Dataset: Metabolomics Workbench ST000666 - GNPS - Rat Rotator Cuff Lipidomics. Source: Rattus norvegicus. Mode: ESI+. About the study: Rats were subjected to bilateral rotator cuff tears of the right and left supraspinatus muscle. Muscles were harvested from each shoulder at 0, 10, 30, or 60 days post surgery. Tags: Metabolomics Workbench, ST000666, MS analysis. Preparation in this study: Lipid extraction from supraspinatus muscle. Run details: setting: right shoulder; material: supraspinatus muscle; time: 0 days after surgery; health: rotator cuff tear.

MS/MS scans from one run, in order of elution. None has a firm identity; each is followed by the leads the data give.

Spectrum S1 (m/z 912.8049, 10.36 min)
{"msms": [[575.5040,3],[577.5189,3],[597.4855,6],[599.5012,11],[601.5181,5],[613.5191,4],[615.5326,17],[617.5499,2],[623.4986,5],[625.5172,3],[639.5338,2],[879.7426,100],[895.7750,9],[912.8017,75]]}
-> Composition C58H106NO6+; not identified further.

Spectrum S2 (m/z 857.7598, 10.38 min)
{"msms": [[313.2738,1],[527.4841,2,"C36H63O2+"],[545.4891,2,"C36H65O3+"],[573.4889,1],[575.5047,5,"C37H67O4+"],[577.5198,39,"C37H69O4+"],[601.5201,16,"C39H69O4+"],[839.7517,5,"C55H99O5+ (H2O lost)"],[857.7615,100,"C55H101O6+ precursor"]]}
-> Best ion formula, uncertain: C55H101O6+.

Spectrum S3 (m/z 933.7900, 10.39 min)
{"msms": [[263.2374,4],[265.2536,6,"C18H33O+"],[337.2738,2],[339.2901,4,"C21H39O3+"],[575.5058,3],[599.5039,14,"C39H67O4+"],[601.5198,100,"C39H69O4+"],[603.5348,73,"C39H71O4+"],[627.5358,3],[883.7794,5,"C57H103O6+ (C4H2 lost)"],[933.7881,77,"C61H105O6+ precursor"]]}
-> Best ion formula, uncertain: C61H105O6+.
